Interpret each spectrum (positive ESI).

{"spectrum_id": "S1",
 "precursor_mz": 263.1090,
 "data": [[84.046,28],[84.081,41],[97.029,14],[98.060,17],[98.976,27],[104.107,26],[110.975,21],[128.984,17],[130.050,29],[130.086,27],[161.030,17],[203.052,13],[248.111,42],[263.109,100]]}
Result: Low-mass fragments fit 104.107 C5H14NO+, 84.081 C5H10N+, 84.046 C4H6NO+. No confident formula. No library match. RT 18 s.

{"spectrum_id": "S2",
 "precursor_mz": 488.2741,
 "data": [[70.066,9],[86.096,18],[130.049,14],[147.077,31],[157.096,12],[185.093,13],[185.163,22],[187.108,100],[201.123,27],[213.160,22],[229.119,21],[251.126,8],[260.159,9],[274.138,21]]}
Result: Low-mass fragments fit 86.096 C5H12N+, 70.066 C4H8N+. No confident formula. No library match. RT 140 s.

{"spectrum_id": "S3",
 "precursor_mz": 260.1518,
 "data": [[109.102,13,"C8H13+"],[123.081,14,"C8H11O+"],[133.101,7,"C10H13+"],[151.113,18,"C10H15O+"],[160.062,51,"C7H6N5+"],[172.063,46,"C8H6N5+ loss of C5H12O"],[173.069,14],[186.078,5,"C9H8N5+ loss of C4H10O"],[188.058,8,"C8H6N5O+ loss of C5H12"],[189.065,18],[209.154,9],[215.021,5],[242.139,10,"C13H16N5+ loss of H2O"],[260.152,100,"precursor"]]}
Result: Tentatively 1,N6-Hydroxy-epoxyoctenal-adenine, CCCCCC(O)c1cnc2c3[nH]cnc3ncn12 (C13H17N5O, [M+H]+). Class: Imidazopyrimidines. (p = 0.69). RT 201 s.
Ranked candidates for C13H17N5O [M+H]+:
- 1,N6-Hydroxy-epoxyoctenal-adenine, CCCCCC(O)c1cnc2c3[nH]cnc3ncn12 0.69
- not listed 0.31

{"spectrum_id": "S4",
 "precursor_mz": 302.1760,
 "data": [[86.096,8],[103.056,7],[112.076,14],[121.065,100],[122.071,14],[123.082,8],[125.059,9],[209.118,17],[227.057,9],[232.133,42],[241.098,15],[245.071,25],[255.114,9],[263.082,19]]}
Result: Low-mass fragments fit 86.096 C5H12N+. Ranked ion formulas (unconfirmed): C18H24NO3+, score 0.44. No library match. RT 212 s.

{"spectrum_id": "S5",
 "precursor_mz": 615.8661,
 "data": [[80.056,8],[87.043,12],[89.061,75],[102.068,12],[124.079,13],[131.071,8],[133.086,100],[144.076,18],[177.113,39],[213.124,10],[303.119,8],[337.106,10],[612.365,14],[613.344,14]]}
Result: Low-mass fragments fit 89.061 C4H9O2+, 87.043 C4H7O2+. No confident formula. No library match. RT 248 s.

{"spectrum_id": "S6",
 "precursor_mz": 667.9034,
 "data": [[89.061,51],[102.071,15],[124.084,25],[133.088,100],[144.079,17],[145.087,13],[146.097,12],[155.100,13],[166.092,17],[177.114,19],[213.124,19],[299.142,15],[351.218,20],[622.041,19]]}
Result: Low-mass fragments fit 89.061 C4H9O2+. No confident formula. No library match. RT 252 s.

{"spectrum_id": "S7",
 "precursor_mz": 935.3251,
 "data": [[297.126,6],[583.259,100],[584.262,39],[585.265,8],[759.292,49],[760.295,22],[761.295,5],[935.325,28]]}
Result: Tentative composition C45H51N4O18+. (p = 0.54). RT 272 s.

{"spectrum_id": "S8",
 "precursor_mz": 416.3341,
 "data": [[85.028,53,"C4H5O2+"],[105.034,11,"C7H5O+"],[105.071,6,"C8H9+"],[109.100,7,"C8H13+"],[143.105,5],[144.102,17,"C7H14NO2+"],[149.060,8,"C9H9O2+"],[215.023,8],[217.080,6],[241.110,6],[255.210,9],[283.191,6],[339.250,22],[416.335,100,"precursor"]]}
Result: Ion C23H46NO5+, likely [M+H]+ of C23H45NO5; structure open. Class: Fatty Acyls. A better scan would help confirm this. (p = 0.88). RT 337 s.

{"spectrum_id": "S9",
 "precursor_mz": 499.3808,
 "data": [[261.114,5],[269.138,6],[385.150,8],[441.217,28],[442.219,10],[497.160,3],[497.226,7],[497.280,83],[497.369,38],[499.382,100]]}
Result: Tentative composition C32H51O4+. A better scan would help confirm this. Much of the strong signal is not assigned to this ion. RT 492 s.

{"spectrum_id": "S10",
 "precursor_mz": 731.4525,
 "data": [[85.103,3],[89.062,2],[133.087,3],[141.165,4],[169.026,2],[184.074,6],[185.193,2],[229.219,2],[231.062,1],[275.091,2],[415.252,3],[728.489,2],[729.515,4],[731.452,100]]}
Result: Low-mass fragments fit 141.165 C10H21+, 89.062 C4H9O2+, 85.103 C6H13+. No confident formula. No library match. RT 525 s.

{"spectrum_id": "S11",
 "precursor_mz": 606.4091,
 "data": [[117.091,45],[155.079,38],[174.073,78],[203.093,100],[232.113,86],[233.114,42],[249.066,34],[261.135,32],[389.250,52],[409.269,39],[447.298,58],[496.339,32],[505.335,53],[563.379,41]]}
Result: No confident formula. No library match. RT 629 s.

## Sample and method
Organism: Homo sapiens
Mass spectrometer: maXis
Preparation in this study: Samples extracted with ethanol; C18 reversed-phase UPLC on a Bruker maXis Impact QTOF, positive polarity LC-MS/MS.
Clinical group: healthy late preterm infant
Material: feces
Method: C18 RP-UPLC maXis Impact positive mode
